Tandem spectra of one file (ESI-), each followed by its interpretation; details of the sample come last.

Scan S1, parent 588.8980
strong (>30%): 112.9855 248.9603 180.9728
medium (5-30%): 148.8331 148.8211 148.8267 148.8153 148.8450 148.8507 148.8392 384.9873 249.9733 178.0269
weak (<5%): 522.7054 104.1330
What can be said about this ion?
Likely inorganic or metal-containing ion. Retention time: 600 s. Energy setting: 30.

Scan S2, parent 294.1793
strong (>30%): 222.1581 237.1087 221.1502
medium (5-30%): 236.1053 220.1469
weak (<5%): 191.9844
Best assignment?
The ion is C17H25O4-. What was isolated is the M+1 isotope of that ion. Retention time: 600 s. Energy setting: 30.

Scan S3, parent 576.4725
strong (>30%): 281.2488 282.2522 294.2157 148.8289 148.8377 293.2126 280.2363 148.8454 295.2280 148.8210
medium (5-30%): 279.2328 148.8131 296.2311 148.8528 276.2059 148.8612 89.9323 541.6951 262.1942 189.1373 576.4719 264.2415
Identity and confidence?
Tentative composition C36H63O5-. What was isolated is the M+1 isotope of that ion. Retention time: 602 s. Energy setting: 30.

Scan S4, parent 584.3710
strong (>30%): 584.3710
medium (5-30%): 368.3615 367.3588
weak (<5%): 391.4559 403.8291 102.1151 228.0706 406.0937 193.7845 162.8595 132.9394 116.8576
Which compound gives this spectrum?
Tentative composition C32H55O7S-. What was isolated is the M+1 isotope of that ion. Retention time: 599 s. Energy setting: 30.

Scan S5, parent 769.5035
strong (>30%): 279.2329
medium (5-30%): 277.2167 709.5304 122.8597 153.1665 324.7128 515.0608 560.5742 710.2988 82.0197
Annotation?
Tentative composition C42H74O10P-. Class: Glycerophospholipids. Retention time: 600 s. Energy setting: 30.
Annotated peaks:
  277.2167 C18H29O2-
  279.2329 C18H31O2-

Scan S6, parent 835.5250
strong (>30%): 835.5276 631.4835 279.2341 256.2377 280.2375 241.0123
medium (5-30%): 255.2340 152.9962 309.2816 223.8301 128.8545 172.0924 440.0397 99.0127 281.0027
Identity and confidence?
Likely the lipid PI 34:2 (C43H79O13P, [M-H]-). What was isolated is the M+2 isotope of that ion. Retention time: 601 s. Energy setting: 30.

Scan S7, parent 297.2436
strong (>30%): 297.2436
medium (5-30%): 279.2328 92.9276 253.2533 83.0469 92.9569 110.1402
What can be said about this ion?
The ion is C18H33O3-. May be an in-source fragment. Retention time: 600 s. Energy setting: 30.

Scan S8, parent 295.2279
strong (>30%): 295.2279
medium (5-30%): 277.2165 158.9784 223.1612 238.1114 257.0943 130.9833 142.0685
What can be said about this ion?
The ion is C18H31O3-. May be an in-source fragment. Retention time: 600 s. Energy setting: 30.

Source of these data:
Species: Helicoverpa armigera
MS platform: Thermo Fusion Tribrid Orbitrap
Study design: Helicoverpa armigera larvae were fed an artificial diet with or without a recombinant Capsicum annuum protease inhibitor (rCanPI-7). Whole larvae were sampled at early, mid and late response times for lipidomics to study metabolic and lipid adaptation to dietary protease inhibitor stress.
Treatment: artificial diet (control)
Method: negative mode
Material: whole larvae
Medium: artificial diet
Time: late response (48 h)
Title: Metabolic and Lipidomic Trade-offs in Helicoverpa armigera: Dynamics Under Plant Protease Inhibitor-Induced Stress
